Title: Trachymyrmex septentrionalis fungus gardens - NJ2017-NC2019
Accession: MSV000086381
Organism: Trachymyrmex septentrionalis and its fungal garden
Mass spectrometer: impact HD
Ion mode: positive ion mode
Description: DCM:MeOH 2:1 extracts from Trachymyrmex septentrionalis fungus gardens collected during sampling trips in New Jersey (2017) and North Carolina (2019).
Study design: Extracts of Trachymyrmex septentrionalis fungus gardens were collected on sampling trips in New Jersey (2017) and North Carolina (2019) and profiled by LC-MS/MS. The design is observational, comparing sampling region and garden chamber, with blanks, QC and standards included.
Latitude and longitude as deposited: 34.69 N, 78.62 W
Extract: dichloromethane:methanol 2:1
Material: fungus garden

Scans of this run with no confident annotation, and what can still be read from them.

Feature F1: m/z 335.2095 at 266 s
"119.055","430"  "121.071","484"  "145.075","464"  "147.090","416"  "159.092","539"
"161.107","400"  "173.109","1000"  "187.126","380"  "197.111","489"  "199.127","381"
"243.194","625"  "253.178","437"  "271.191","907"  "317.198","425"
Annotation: Mass differences fit H2O to 317.198. Low-mass fragments fit 159.092 C10H11N2+. No formula scored well. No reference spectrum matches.

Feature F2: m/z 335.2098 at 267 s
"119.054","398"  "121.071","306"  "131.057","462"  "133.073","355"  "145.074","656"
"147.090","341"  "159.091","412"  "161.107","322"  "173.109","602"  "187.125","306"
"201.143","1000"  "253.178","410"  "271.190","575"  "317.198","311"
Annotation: Mass differences fit H2O to 317.198. Low-mass fragments fit 161.107 C10H13N2+, 159.091 C10H11N2+. No formula scored well. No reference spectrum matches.

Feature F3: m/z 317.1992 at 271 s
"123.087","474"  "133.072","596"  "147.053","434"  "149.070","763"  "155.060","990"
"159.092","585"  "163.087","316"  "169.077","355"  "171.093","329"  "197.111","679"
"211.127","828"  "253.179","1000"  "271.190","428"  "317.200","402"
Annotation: Low-mass fragments fit 159.092 C10H11N2+. No formula scored well. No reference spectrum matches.

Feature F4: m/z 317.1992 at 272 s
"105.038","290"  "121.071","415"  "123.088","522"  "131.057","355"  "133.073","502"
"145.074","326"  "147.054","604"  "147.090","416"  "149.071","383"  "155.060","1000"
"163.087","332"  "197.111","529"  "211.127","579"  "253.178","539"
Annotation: No formula scored well. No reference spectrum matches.

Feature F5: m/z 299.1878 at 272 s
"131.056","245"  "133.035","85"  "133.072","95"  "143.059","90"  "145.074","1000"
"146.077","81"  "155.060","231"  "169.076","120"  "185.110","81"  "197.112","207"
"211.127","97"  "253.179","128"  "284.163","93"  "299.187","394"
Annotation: Low-mass fragments fit 169.076 C11H9N2+. No formula scored well. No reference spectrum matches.

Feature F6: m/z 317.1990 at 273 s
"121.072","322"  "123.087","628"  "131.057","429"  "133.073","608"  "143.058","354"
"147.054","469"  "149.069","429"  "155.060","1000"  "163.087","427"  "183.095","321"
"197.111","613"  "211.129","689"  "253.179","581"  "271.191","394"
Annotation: No formula scored well. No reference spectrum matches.

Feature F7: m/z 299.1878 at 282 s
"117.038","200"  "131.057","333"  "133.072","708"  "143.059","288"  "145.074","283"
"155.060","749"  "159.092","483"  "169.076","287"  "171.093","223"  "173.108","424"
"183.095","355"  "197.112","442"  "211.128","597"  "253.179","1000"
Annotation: Low-mass fragments fit 169.076 C11H9N2+, 159.092 C10H11N2+. No formula scored well. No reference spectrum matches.

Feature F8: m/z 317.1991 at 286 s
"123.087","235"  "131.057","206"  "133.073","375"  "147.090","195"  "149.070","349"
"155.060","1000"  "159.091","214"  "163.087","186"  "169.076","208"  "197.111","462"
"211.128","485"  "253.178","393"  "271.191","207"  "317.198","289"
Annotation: Low-mass fragments fit 169.076 C11H9N2+. No formula scored well. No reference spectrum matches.

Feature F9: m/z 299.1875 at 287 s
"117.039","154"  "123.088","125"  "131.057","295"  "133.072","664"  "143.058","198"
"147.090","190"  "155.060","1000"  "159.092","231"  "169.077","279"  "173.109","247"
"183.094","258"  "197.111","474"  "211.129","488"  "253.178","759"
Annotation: Low-mass fragments fit 159.092 C10H11N2+. No formula scored well. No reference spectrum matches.

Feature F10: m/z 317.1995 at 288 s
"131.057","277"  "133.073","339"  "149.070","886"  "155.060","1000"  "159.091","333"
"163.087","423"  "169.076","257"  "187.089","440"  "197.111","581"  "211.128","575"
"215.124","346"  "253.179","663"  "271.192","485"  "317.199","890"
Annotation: Low-mass fragments fit 169.076 C11H9N2+, 159.091 C10H11N2+. No formula scored well. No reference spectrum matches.

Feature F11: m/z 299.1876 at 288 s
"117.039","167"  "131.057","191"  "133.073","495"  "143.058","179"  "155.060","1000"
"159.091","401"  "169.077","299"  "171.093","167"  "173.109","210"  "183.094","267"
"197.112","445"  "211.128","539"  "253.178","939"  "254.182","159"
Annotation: Low-mass fragments fit 159.091 C10H11N2+. No formula scored well. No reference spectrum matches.

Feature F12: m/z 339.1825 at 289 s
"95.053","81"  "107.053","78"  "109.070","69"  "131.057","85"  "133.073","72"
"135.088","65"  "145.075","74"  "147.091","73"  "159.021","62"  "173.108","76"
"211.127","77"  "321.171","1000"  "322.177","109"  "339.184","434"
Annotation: Mass differences fit H2O to 321.171. Low-mass fragments fit 173.108 C11H13N2+. Candidate ion formulas, none certain: C19H23N4O2+ (28% of fragment height). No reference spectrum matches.

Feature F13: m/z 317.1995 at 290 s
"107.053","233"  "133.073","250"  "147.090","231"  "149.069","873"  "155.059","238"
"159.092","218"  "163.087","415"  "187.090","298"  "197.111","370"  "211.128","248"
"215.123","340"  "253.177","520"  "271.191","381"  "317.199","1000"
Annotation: Low-mass fragments fit 159.092 C10H11N2+. No formula scored well. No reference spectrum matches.

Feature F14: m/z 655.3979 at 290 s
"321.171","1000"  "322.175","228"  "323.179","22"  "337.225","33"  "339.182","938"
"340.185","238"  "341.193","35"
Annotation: Tentative composition C40H56NaO6+.

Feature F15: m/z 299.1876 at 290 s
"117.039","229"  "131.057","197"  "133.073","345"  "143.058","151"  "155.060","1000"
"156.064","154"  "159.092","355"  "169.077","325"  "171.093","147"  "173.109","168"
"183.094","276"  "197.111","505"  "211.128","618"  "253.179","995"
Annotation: Low-mass fragments fit 159.092 C10H11N2+. No formula scored well. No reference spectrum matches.

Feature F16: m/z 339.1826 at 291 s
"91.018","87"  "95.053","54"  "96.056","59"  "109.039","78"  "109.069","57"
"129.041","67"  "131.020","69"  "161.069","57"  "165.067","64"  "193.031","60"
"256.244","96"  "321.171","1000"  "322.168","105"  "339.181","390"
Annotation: Mass differences fit H2O to 321.171. Candidate ion formulas, none certain: C19H23N4O2+ (46% of fragment height). The first would be C19H22N4O2 as [M+H]+. If C19H23N4O2+: fragment formulas: 321.171 C19H21N4O+, 165.067 C8H9N2O2+, 109.039 C5H5N2O+, 96.056 C4H6N3+. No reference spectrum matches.

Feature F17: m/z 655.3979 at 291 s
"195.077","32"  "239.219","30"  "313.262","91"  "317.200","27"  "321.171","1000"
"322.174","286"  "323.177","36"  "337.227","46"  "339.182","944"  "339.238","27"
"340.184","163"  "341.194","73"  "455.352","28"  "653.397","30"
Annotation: Tentative composition C40H56NaO6+.

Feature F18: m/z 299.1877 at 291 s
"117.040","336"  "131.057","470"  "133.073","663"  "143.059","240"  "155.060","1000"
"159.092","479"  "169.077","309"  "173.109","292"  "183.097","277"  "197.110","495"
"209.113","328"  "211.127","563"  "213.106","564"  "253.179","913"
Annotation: Low-mass fragments fit 159.092 C10H11N2+. No formula scored well. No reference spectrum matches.

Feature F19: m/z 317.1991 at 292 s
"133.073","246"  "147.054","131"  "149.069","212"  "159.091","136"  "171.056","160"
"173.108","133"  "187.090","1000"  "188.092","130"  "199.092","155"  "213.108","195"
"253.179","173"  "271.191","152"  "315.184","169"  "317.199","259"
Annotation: No formula scored well. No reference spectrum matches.

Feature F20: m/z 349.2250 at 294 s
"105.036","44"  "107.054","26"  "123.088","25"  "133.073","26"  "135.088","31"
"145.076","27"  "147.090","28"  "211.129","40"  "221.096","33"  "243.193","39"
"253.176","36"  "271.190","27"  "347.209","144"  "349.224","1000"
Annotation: Low-mass fragments fit 145.076 C9H9N2+. No formula scored well. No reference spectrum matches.

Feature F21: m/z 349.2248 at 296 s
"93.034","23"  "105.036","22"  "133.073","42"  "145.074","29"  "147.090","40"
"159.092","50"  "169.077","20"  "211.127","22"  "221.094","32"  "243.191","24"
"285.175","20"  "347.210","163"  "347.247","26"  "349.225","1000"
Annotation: Low-mass fragments fit 159.092 C10H11N2+, 93.034 C6H5O+. No formula scored well. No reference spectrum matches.

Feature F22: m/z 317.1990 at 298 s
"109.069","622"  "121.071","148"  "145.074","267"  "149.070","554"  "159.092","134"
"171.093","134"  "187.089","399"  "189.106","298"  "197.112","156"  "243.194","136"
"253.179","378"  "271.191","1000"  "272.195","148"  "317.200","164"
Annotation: Low-mass fragments fit 159.092 C10H11N2+. No formula scored well. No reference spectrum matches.

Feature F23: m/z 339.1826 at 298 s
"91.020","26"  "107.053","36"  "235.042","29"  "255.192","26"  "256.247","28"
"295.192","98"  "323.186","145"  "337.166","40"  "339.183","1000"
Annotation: Mass differences fit CO2 to 295.192. Candidate ion formulas, none certain: C19H23N4O2+ (51% of fragment height). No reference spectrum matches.

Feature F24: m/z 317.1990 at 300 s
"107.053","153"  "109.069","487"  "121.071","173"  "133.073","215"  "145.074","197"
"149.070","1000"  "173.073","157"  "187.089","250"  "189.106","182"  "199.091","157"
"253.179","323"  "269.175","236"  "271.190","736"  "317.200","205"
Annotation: No formula scored well. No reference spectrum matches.

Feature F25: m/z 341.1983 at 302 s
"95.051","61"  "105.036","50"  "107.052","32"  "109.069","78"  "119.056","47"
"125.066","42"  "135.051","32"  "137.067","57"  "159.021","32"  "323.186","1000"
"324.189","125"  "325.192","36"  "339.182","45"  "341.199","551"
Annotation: Mass differences fit H2O to 323.186. Candidate ion formulas, none certain: C19H25N4O2+ (30% of fragment height). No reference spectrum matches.

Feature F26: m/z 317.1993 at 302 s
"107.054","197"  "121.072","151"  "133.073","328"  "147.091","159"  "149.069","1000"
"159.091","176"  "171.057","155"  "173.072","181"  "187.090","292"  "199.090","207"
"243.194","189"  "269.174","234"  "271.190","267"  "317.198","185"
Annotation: No formula scored well. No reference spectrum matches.

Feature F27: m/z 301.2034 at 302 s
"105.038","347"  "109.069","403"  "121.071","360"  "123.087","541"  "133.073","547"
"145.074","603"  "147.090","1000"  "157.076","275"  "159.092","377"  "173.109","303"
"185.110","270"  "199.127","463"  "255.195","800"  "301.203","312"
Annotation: Low-mass fragments fit 159.092 C10H11N2+, 157.076 C10H9N2+. No formula scored well. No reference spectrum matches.

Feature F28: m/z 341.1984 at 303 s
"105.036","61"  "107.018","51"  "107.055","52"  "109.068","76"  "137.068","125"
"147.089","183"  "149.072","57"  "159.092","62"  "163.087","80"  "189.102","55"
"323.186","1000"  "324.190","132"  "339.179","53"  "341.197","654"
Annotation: Low-mass fragments fit 159.092 C10H11N2+. Candidate ion formulas, none certain: C19H25N4O2+ (34% of fragment height). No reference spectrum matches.

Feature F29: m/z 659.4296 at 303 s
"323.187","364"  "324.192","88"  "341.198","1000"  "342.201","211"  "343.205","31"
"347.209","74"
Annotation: Tentative composition C40H60NaO6+.
